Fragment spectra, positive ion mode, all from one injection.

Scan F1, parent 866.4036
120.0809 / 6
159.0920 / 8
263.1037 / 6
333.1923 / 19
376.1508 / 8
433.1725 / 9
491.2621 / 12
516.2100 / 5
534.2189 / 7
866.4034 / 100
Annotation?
Best ion formula, uncertain: C41H56N9O12+. tR 3.6 min.
Annotated peaks: m/z 159.0920 C10H11N2+; m/z 866.4034 C41H56N9O12+ precursor

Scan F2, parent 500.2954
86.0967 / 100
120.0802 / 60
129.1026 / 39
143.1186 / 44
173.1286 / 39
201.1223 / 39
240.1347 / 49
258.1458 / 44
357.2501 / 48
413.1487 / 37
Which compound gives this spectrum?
Small ions: 86.0967 C5H12N+. Formula: undetermined. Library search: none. tR 3.6 min.

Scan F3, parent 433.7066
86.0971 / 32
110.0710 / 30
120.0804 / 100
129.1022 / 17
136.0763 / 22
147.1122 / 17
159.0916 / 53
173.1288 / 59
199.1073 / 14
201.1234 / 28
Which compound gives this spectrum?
Small ions: 86.0971 C5H12N+. Formula: undetermined. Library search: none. tR 3.6 min.

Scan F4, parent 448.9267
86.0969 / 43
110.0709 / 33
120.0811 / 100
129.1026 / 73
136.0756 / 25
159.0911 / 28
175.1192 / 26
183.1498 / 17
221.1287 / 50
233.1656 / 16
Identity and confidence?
Small ions: 86.0969 C5H12N+. Formula: undetermined. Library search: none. tR 3.6 min.

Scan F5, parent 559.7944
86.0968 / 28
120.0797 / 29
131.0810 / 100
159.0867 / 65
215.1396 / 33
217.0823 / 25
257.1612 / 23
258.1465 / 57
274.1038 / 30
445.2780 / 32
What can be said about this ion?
Small ions: 86.0968 C5H12N+. Formula: undetermined. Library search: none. tR 3.6 min.

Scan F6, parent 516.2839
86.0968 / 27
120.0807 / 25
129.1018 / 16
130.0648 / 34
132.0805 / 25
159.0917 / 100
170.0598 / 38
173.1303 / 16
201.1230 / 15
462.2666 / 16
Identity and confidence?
Small ions: 86.0968 C5H12N+. Formula: undetermined. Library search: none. tR 3.6 min.

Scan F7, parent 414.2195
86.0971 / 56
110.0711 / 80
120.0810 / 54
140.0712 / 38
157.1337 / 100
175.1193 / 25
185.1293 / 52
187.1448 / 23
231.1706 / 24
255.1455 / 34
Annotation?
Small ions: 86.0971 C5H12N+. Formula: undetermined. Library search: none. tR 3.7 min.

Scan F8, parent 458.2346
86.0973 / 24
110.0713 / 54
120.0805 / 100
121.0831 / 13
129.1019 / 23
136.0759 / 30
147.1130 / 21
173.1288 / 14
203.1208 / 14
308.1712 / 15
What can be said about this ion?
Small ions: 86.0973 C5H12N+. Formula: undetermined. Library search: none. tR 3.7 min.

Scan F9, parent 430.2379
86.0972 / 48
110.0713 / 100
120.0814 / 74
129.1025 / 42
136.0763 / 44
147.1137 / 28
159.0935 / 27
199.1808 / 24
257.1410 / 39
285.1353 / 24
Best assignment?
Best ion formula, uncertain: C23H32N3O5+. This ion alone may not settle the call. tR 3.7 min.
Annotated peaks: m/z 86.0972 C5H12N+; m/z 110.0713 C5H8N3+; m/z 159.0935 C10H11N2+; m/z 199.1808 C11H23N2O+; m/z 257.1410 C13H21O5+

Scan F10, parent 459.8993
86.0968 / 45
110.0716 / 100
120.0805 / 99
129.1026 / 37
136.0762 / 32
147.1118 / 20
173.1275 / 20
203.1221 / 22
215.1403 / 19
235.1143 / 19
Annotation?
Small ions: 86.0968 C5H12N+. Formula: undetermined. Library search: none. tR 3.7 min.

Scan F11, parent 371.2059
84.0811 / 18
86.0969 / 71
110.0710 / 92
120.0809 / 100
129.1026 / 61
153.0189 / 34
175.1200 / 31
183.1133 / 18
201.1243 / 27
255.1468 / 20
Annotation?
Small ions: 86.0969 C5H12N+, 84.0811 C5H10N+. Formula: undetermined. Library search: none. tR 3.7 min.

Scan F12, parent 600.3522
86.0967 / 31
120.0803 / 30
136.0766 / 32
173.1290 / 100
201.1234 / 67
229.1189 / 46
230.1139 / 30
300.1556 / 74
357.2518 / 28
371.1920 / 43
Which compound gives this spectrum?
Small ions: 86.0967 C5H12N+. Tentative formulas, best first: C29H50N3O10+ (score 0.08, explains 91%). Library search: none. tR 3.7 min.

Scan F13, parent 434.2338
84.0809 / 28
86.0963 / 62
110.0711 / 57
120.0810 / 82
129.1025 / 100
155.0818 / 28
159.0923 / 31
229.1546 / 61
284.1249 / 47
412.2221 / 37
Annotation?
Small ions: 86.0963 C5H12N+, 84.0809 C5H10N+. Formula: undetermined. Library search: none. tR 3.7 min.

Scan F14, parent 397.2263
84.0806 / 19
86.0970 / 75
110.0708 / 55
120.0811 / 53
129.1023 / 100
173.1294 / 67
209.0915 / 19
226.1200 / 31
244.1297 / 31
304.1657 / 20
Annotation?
Small ions: 86.0970 C5H12N+, 84.0806 C5H10N+. Formula: undetermined. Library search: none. tR 3.7 min.

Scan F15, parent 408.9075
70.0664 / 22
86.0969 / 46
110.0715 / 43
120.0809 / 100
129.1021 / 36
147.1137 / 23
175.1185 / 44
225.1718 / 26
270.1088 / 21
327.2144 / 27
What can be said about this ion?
Small ions: 86.0969 C5H12N+, 70.0664 C4H8N+. Formula: undetermined. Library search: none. tR 3.7 min.

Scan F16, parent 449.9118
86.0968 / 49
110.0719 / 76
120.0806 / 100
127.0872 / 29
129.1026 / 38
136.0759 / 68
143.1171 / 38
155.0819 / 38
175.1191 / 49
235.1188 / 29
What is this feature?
Small ions: 86.0968 C5H12N+. Formula: undetermined. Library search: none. tR 3.7 min.

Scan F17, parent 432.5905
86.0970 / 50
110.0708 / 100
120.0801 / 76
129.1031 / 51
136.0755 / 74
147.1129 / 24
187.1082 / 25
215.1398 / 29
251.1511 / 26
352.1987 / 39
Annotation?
Small ions: 86.0970 C5H12N+. Formula: undetermined. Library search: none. tR 3.7 min.

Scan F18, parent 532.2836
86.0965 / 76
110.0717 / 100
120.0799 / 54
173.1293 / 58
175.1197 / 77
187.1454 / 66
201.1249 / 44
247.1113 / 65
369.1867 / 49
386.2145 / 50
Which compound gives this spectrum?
Likely formula C26H37N5O7 ([M+H]+, ion C26H38N5O7+). This scan alone may not settle the call. tR 3.7 min.
Annotated peaks: m/z 86.0965 C5H12N+; m/z 110.0717 C5H8N3+; m/z 173.1293 C8H17N2O2+; m/z 187.1454 C9H19N2O2+; m/z 201.1249 C9H17N2O3+

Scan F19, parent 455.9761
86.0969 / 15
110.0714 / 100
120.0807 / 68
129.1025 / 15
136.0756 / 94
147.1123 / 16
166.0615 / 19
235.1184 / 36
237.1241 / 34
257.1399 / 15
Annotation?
Small ions: 86.0969 C5H12N+. Formula: undetermined. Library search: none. tR 3.8 min.

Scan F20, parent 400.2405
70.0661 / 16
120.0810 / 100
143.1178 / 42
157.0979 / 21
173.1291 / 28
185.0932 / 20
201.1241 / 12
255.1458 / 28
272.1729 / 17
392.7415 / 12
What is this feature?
Small ions: 70.0661 C4H8N+. Formula: undetermined. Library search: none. tR 3.8 min.

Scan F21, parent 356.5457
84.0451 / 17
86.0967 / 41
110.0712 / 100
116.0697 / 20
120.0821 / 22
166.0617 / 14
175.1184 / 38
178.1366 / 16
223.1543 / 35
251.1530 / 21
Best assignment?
Small ions: 86.0967 C5H12N+, 84.0451 C4H6NO+. Formula: undetermined. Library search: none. tR 3.8 min.

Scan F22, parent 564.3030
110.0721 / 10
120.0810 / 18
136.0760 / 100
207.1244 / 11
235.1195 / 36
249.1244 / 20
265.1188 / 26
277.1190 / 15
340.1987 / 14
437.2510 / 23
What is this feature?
Likely formula C27H41N5O8 ([M+H]+, ion C27H42N5O8+). This scan alone may not settle the call. tR 3.8 min.
Annotated peaks: m/z 110.0721 C5H8N3+; m/z 249.1244 C13H17N2O3+; m/z 277.1190 C14H17N2O4+

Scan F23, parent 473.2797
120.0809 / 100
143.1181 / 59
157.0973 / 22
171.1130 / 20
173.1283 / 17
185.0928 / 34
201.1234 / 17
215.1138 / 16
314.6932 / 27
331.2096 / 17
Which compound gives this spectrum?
Formula: undetermined. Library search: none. tR 3.8 min.

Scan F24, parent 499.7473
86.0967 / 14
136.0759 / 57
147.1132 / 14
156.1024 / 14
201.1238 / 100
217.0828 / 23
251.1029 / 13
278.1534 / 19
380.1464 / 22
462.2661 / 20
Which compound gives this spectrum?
Small ions: 86.0967 C5H12N+. Formula: undetermined. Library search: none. tR 3.8 min.

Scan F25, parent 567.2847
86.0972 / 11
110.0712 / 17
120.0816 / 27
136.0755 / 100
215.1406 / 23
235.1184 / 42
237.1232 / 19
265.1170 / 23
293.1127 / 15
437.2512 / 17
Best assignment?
Small ions: 86.0972 C5H12N+. Formula: undetermined. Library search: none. tR 3.8 min.

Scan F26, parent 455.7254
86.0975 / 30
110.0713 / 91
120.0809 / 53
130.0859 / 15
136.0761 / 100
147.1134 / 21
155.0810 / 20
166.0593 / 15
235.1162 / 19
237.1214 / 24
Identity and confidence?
Small ions: 86.0975 C5H12N+. Formula: undetermined. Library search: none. tR 3.8 min.

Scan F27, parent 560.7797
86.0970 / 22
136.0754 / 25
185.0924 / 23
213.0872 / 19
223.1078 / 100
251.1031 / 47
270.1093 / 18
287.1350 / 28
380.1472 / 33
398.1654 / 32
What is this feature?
Small ions: 86.0970 C5H12N+. Formula: undetermined. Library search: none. tR 3.8 min.

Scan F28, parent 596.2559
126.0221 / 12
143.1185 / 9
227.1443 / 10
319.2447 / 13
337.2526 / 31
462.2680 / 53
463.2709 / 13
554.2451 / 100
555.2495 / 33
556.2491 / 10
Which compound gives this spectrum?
Likely formula C26H45NO10S2 ([M+H]+, ion C26H46NO10S2+). Class: Steroids and steroid derivatives. tR 3.8 min.
Annotated peaks: m/z 126.0221 C2H8NO3S+; m/z 227.1443 C16H19O+; m/z 319.2447 C24H31+; m/z 337.2526 C24H33O+; m/z 554.2451 C24H44NO9S2+ (loss of C2H2O)
Possible structures for C26H45NO10S2 [M+H]+ (probability): 3-Sulfocholyltaurine, CC(CCC(=O)NCCS(=O)(=O)O)C1CCC2C3C(O)CC4CC(OS(=O)(=O)O)CCC4(C)C3CC(O)C12C 45%; CC(CCC(=O)NCCS(=O)(=O)O)C1CCC2C3C(OS(=O)(=O)O)CC4CC(O)CCC4(C)C3CC(O)C12C 7%; something else 48%

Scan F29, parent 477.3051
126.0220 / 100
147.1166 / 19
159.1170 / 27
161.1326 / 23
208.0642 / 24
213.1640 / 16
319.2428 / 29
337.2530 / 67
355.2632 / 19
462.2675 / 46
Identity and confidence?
Formula: undetermined. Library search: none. tR 3.9 min.

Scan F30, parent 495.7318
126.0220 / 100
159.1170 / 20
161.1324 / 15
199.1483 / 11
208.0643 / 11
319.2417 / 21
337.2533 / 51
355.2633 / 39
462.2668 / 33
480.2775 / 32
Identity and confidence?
Formula: undetermined. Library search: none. tR 3.9 min.

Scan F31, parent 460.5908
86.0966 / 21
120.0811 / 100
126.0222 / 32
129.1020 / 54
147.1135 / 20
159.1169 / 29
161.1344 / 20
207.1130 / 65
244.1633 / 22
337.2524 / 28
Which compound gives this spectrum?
Small ions: 161.1344 C12H17+, 86.0966 C5H12N+. Formula: undetermined. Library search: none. tR 3.9 min.

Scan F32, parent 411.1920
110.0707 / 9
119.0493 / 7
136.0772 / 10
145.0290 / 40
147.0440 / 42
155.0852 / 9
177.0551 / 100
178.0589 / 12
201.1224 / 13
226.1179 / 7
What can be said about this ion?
[M+H]+ of C23H26N2O5, probably COc1cc(C=CC(=O)NCCCCNC(=O)C=Cc2ccc(O)cc2)ccc1O. Class: Cinnamic acids and derivatives. tR 4.0 min.
Annotated peaks: m/z 119.0493 C8H7O+; m/z 145.0290 C9H5O2+; m/z 147.0440 C9H7O2+ coumaroyl acylium; m/z 177.0551 C10H9O3+ feruloyl acylium
Possible structures for C23H26N2O5 [M+H]+ (probability): COc1cc(C=CC(=O)NCCCCNC(=O)C=Cc2ccc(O)cc2)ccc1O 76%; something else 24%

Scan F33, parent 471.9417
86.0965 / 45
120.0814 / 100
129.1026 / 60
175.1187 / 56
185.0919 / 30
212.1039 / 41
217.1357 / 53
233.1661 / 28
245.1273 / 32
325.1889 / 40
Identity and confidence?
Small ions: 86.0965 C5H12N+. Formula: undetermined. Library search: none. tR 4.0 min.

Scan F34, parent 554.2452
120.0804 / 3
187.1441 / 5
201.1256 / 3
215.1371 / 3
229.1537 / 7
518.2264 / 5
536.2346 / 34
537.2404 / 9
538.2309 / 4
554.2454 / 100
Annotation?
Precursor loses H2O to 536.2346, 2 H2O to 518.2264. Formula: undetermined. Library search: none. tR 4.0 min.

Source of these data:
Source: Mus musculus
Acquired on: impact
Method: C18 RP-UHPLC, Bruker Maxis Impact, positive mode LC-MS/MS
Tags: GNPS, Metabolomics, mus musculus
Repository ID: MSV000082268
